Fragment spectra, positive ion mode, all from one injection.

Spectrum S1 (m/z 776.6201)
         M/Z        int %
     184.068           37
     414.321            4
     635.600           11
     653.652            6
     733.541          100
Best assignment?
Tentative composition C43H87NO8P+. Much of the strong signal is not assigned to this ion. Retention time: 22.6 min.

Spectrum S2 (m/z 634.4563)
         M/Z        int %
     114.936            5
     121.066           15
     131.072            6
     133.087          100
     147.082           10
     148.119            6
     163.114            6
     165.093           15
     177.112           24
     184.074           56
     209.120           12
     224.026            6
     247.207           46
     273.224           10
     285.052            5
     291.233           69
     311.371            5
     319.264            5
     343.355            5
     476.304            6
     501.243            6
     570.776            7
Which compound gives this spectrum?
By mass alone: 133.087 C6H13O3+, 131.072 C6H11O3+. Possible markers: 133.087 (polyethylene glycol unit). Retention time: 13.3 min.

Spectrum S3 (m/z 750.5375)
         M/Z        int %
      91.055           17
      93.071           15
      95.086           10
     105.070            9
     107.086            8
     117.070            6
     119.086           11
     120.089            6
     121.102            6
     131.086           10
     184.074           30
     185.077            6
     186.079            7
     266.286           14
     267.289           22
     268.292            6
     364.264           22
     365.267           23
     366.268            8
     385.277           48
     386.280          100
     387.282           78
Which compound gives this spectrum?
By mass alone: 131.086 C10H11+, 121.102 C9H13+, 119.086 C9H11+, 117.070 C9H9+, 105.070 C8H9+, 95.086 C7H11+, 93.071 C7H9+, 91.055 C7H7+. Possible markers: 91.055 (benzyl or tropylium). Retention time: 19.9 min.

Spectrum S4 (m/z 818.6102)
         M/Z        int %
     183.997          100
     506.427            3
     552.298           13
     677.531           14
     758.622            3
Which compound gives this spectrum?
Tentative composition C48H85NO7P+. A better scan would help confirm this. Much of the strong signal is not assigned to this ion. Retention time: 20.1 min.

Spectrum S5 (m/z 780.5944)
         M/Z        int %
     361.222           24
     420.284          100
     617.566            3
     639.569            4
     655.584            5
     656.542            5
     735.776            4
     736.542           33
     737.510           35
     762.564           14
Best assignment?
Likely the lipid PE 40:3 (C45H84NO8P, [M+H-H2O]+). Retention time: 23.3 min.

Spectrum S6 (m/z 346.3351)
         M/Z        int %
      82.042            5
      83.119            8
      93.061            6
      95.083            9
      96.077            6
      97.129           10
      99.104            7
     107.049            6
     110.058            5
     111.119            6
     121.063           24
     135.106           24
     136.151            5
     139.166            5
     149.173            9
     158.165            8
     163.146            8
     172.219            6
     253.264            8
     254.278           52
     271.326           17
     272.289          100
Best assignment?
By mass alone: 107.049 C7H7O+. Retention time: 22.9 min.

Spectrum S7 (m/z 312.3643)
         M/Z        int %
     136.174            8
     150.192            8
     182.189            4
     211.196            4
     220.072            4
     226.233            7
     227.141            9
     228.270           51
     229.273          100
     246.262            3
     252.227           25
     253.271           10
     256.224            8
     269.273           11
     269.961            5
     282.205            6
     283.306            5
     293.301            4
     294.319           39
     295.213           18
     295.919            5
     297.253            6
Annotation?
Tentative composition C21H46N+. Much of the strong signal is not assigned to this ion. Retention time: 10.4 min.

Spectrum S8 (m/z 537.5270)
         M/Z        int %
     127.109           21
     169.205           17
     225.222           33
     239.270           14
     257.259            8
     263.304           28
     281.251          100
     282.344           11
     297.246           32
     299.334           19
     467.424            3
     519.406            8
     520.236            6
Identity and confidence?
Tentative composition C35H69O3+. Much of the strong signal is not assigned to this ion. Retention time: 22.7 min.

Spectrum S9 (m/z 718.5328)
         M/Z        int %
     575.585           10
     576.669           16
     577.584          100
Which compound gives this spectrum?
Tentative composition C39H75NO8P+. What was isolated is the M+2 isotope of that ion. Estimated probability 0.57. Retention time: 19.4 min.

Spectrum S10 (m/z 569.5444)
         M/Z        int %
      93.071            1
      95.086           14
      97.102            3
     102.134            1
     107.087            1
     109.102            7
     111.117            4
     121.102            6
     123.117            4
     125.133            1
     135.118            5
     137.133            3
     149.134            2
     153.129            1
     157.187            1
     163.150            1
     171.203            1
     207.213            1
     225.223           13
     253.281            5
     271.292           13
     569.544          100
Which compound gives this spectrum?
By mass alone: 153.129 C10H17O+, 137.133 C10H17+, 135.118 C10H15+, 125.133 C9H17+, 123.117 C9H15+, 121.102 C9H13+, 111.117 C8H15+, 109.102 C8H13+, 107.087 C8H11+, 97.102 C7H13+, 95.086 C7H11+. Retention time: 15.9 min.

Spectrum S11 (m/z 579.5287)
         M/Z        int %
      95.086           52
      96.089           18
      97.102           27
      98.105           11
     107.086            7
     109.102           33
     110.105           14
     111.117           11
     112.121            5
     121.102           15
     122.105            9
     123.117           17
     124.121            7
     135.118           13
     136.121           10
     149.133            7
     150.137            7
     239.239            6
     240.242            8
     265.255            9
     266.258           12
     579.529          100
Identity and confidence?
By mass alone: 149.133 C11H17+, 135.118 C10H15+, 123.117 C9H15+, 121.102 C9H13+, 111.117 C8H15+, 109.102 C8H13+, 107.086 C8H11+, 97.102 C7H13+, 95.086 C7H11+. Retention time: 17.0 min.

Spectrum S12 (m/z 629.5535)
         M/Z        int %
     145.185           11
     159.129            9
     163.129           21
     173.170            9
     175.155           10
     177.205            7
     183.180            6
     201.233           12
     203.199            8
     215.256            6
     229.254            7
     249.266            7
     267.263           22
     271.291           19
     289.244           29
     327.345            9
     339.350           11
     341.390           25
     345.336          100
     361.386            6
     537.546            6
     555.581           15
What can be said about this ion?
Tentative composition C41H73O4+. Much of the strong signal is not assigned to this ion. Retention time: 18.1 min.

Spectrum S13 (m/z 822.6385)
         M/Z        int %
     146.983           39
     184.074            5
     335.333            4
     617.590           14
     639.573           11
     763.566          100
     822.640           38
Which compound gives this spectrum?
C46H90NNaO7P+; most likely C46H90NO7P as [M+Na]+. No structure assigned. Class: Glycerophospholipids. Estimated probability 0.74. Retention time: 24.0 min.
Annotated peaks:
146.983 C2H5NaO4P+
335.333 C23H43O+
617.590 C41H77O3+
639.573 C41H76NaO3+
763.566 C43H81NaO7P+
822.640 precursor

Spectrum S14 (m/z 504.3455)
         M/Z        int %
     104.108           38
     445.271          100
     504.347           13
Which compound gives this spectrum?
Tentatively the lipid LPC O-16:0 (C24H52NO6P, [M+Na]+). Estimated probability 0.51. Retention time: 8.5 min.
Annotated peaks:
104.108 C5H14NO+
445.271 C21H43NaO6P+
504.347 precursor

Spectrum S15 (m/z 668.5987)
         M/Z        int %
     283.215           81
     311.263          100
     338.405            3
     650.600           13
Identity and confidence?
Likely the lipid Cer 42:3;O2 (C42H79NO3, [M+Na]+). This ion alone may not settle the call. Estimated probability 0.83. Retention time: 23.9 min.
Annotated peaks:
311.263 C22H33N+•

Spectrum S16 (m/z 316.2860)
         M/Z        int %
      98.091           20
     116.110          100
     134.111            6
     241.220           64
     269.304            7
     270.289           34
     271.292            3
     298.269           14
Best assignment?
Ion formula C18H38NO3+; adduct and structure open. Much of the strong signal is not assigned to this ion. Retention time: 7.5 min.

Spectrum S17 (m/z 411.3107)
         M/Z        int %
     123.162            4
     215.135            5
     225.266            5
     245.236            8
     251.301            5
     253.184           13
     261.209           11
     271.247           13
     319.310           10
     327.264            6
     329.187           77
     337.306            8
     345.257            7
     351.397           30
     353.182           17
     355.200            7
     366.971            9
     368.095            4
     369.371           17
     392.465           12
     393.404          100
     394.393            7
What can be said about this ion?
Tentative composition C22H44NaO5+. This ion alone may not settle the call. Much of the strong signal is not assigned to this ion. Retention time: 10.4 min.

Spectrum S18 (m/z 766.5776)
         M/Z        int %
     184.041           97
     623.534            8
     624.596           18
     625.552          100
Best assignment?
Tentative composition C44H81NO7P+. Estimated probability 0.74. Retention time: 18.9 min.
Annotated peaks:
184.041 C11H6NO2+
624.596 C39H78NO4+

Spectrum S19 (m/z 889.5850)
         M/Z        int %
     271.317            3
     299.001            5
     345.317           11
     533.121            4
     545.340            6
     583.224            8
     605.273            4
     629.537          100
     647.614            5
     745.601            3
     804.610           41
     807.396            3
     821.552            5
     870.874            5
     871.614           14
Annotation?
Tentatively the lipid PI 38:3 (C47H85O13P, [M+H]+). A better scan would help confirm this. Estimated probability 0.69. Retention time: 18.0 min.
Annotated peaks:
345.317 C24H41O+
629.537 C37H73O7+

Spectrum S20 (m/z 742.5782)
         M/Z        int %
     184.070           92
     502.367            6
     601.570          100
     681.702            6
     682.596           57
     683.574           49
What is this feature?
Likely the lipid PC O-34:3 (C42H80NO7P, [M+H]+). A better scan would help confirm this. Estimated probability 0.71. Retention time: 20.3 min.
Annotated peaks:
601.570 C37H78O3P+

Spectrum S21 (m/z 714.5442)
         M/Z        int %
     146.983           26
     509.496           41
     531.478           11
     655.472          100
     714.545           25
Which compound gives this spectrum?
Likely the lipid PC O-30:0 (C38H78NO7P, [M+Na]+). Estimated probability 0.89. Retention time: 19.8 min.
Annotated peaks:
146.983 C2H5NaO4P+
509.496 C33H65O3+
531.478 C33H64NaO3+
655.472 C35H69NaO7P+
714.545 precursor

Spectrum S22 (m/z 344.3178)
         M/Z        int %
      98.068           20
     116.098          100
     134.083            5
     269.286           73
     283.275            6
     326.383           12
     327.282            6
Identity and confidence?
Ion formula C20H42NO3+; adduct and structure open. Much of the strong signal is not assigned to this ion. Retention time: 9.1 min.

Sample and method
Organism: Homo sapiens
Instrument: LTQ Orbitrap Velos
Run details: material: cells; treatment: viral protein NSP7 plasmid; time: 48 h; strain: HEK293T
Study: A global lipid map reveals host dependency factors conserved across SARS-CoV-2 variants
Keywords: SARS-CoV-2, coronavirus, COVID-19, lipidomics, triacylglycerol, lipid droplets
